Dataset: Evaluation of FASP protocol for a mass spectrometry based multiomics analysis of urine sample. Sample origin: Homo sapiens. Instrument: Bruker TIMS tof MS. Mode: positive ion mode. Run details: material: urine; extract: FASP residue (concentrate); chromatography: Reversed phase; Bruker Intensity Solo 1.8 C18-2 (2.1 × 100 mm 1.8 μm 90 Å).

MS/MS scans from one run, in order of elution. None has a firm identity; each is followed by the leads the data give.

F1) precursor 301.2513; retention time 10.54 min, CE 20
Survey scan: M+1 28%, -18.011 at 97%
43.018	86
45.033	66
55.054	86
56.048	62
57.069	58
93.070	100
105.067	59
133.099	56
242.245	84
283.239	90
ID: Best ion formula, uncertain: C21H33O+.

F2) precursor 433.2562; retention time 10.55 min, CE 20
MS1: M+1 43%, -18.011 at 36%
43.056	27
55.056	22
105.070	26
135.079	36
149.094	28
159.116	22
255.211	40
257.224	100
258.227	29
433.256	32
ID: Best ion formula, uncertain: C25H37O6+. Some main peaks are unassigned, so the spectrum may be mixed.

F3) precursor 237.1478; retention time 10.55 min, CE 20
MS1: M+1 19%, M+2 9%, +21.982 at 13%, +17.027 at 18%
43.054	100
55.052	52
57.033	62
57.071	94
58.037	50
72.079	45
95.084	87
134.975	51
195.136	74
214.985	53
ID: Best ion formula, uncertain: C14H21O3+. Some main peaks are unassigned, so the spectrum may be mixed.

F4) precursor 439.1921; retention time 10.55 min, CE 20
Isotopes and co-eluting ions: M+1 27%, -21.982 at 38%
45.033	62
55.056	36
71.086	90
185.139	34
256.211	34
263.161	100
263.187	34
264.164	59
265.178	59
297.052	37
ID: Best ion formula, uncertain: C20H32NaO9+. This spectrum alone may not be enough to confirm it.

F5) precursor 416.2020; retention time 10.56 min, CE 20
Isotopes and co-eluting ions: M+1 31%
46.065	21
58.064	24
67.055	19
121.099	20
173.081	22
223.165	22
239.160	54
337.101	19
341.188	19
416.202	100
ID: Small ions: 173.081 C9H9N4+, 46.065 C2H8N+.

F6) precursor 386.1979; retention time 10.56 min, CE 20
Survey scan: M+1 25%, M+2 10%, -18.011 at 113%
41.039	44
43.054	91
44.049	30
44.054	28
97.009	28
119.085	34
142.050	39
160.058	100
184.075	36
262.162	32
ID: Small ions: 119.085 C9H11+, 44.049 C2H6N+, 43.054 C3H7+.

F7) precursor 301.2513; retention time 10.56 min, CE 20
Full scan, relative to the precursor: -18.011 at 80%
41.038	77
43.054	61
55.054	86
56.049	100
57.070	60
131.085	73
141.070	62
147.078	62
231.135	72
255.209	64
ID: Best ion formula, uncertain: C21H33O+. Some main peaks are unassigned, so the spectrum may be mixed.

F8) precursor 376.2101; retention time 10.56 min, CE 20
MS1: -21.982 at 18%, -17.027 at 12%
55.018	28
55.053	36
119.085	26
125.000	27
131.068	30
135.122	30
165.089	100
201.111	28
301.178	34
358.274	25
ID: Best ion formula, uncertain: C21H30NO5+. A better scan would help confirm this.
